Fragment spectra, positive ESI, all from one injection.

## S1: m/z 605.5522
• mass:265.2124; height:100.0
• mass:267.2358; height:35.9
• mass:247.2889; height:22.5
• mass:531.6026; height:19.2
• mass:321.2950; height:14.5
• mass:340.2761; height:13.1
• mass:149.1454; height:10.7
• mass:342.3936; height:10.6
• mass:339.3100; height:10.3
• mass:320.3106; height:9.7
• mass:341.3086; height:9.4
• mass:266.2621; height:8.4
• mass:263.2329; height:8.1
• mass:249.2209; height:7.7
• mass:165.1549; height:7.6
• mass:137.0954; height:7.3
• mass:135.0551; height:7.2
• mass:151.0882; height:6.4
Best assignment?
The ion is C39H73O4+. This scan alone may not settle the call. Some main peaks are unassigned, so the spectrum may be mixed. tR 17.7 min.

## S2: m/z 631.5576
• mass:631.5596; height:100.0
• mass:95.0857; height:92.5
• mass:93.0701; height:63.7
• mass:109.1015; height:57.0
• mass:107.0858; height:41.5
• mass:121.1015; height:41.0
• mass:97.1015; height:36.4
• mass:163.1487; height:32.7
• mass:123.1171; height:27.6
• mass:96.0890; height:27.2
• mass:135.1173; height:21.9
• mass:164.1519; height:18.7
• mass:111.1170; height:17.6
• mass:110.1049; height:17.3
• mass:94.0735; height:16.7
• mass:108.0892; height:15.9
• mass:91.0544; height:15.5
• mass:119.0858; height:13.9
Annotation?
Fragments with one fitting formula: 163.1487 C12H19+, 135.1173 C10H15+, 123.1171 C9H15+, 121.1015 C9H13+, 119.0858 C9H11+, 111.1170 C8H15+, 109.1015 C8H13+, 107.0858 C8H11+, 97.1015 C7H13+, 95.0857 C7H11+, 93.0701 C7H9+, 91.0544 C7H7+. Tentative formulas, best first: C43H71N2O+, score 0.12. tR 18.1 min.

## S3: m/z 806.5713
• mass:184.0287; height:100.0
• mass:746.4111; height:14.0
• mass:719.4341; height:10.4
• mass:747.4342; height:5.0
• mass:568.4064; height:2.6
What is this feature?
Best ion formula, uncertain: C46H81NO8P+. tR 18.2 min.
Assigned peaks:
  184.0287 C8H9O3P+•

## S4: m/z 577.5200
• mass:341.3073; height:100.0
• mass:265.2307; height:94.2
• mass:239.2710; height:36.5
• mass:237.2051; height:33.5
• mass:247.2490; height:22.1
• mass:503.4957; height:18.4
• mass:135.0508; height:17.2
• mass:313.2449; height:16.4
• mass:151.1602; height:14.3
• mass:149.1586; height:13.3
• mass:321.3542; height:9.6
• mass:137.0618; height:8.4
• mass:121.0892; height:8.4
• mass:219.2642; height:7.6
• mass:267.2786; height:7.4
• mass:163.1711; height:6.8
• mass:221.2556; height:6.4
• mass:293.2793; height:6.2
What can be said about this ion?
Best ion formula, uncertain: C37H69O4+. Some main peaks are unassigned, so the spectrum may be mixed. tR 17.7 min.

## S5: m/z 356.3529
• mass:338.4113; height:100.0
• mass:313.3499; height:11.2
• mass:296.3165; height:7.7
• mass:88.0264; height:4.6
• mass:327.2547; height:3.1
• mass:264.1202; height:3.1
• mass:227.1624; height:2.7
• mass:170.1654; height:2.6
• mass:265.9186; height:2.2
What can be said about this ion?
Best ion formula, uncertain: C22H46NO2+. Some main peaks are unassigned, so the spectrum may be mixed. tR 17.6 min.

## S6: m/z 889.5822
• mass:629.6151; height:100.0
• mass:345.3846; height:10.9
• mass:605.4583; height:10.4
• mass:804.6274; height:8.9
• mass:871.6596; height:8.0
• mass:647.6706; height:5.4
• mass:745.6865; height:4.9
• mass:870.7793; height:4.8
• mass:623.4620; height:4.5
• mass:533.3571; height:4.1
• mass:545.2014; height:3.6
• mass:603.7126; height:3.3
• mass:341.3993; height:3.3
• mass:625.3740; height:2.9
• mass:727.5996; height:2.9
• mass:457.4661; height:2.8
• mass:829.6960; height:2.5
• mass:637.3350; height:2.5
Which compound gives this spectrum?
A weak lead: PI 38:3, C47H85O13P, [M+H]+. This scan alone may not settle the call. tR 18.1 min.

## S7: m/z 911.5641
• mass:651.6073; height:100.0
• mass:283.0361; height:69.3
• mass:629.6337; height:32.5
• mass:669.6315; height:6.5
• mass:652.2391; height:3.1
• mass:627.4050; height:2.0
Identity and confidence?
Best ion formula, uncertain: C47H85NaO13P+. This scan alone may not settle the call. tR 18.0 min.

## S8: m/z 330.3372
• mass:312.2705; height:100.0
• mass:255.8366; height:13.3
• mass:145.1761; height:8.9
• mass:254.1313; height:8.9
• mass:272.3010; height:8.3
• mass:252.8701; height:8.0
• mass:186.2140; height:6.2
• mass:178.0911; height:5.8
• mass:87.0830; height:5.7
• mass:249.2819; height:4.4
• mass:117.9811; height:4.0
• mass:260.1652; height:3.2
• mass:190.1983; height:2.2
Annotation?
Best ion formula, uncertain: C20H44NO2+. Some main peaks are unassigned, so the spectrum may be mixed. tR 18.1 min.

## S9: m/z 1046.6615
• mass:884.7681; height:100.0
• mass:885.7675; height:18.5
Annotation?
Best ion formula, uncertain: C52H97NNaO18+. This ion alone may not settle the call. tR 17.9 min.

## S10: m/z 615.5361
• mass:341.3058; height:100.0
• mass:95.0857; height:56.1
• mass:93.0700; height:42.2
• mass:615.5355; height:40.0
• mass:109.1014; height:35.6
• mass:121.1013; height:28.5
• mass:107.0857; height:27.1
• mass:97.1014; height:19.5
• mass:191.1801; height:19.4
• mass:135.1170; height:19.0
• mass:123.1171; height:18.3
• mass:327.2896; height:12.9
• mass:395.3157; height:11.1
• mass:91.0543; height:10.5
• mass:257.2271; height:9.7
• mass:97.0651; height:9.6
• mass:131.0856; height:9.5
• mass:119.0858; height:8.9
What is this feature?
Best ion formula, uncertain: C40H71O4+. tR 17.8 min.
Assigned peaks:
  91.0543 C7H7+
  93.0700 C7H9+
  95.0857 C7H11+
  97.0651 C6H9O+
  97.1014 C7H13+
  107.0857 C8H11+
  109.1014 C8H13+
  119.0858 C9H11+
  121.1013 C9H13+
  123.1171 C9H15+
  131.0856 C10H11+
  135.1170 C10H15+
  191.1801 C14H23+
  257.2271 C19H29+
  327.2896 C20H39O3+
  341.3058 C21H41O3+
  395.3157 C24H43O4+
  615.5355 precursor

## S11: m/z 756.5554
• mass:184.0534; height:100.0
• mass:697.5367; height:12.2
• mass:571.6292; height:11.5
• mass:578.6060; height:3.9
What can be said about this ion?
A weak lead: PC 34:3, C42H78NO8P, [M+H]+. tR 17.9 min.

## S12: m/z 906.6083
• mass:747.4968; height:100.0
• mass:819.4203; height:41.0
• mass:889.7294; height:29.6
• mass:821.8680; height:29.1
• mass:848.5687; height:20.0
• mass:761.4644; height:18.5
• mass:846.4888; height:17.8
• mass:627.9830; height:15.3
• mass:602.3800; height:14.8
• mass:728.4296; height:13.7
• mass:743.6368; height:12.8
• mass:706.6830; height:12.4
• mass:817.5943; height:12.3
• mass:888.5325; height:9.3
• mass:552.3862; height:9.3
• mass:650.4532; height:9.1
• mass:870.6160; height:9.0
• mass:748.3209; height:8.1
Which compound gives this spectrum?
Best ion formula, uncertain: C47H89NO13P+. This scan alone may not settle the call. tR 18.3 min.

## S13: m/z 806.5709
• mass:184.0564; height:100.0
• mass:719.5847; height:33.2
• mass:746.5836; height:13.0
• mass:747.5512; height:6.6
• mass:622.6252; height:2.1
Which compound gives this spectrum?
Best ion formula, uncertain: C46H81NO8P+. This scan alone may not settle the call. tR 17.8 min.

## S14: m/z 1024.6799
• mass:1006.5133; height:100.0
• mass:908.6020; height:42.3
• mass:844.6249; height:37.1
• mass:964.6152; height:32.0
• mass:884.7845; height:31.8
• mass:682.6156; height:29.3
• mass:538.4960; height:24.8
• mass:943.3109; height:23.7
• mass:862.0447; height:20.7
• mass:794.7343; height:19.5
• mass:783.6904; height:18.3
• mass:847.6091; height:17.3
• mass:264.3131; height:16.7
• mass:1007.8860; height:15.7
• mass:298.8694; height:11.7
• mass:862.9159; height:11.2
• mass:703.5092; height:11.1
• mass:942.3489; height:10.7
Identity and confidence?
Best ion formula, uncertain: C52H98NO18+. This scan alone may not settle the call. Some main peaks are unassigned, so the spectrum may be mixed. tR 17.9 min.

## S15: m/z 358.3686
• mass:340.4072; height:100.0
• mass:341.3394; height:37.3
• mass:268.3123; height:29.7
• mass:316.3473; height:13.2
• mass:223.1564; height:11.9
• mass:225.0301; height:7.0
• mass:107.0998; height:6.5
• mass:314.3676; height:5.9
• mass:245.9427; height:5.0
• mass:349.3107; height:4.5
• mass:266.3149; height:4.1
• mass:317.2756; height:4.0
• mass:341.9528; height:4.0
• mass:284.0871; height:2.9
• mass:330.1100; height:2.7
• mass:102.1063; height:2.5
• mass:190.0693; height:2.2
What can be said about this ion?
The ion is C22H48NO2+. tR 18.2 min.

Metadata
Sample origin: Homo sapiens
MS platform: LTQ Orbitrap Velos
Sample: time: 48 h; strain: HEK293T; material: cells; treatment: viral protein E plasmid
Data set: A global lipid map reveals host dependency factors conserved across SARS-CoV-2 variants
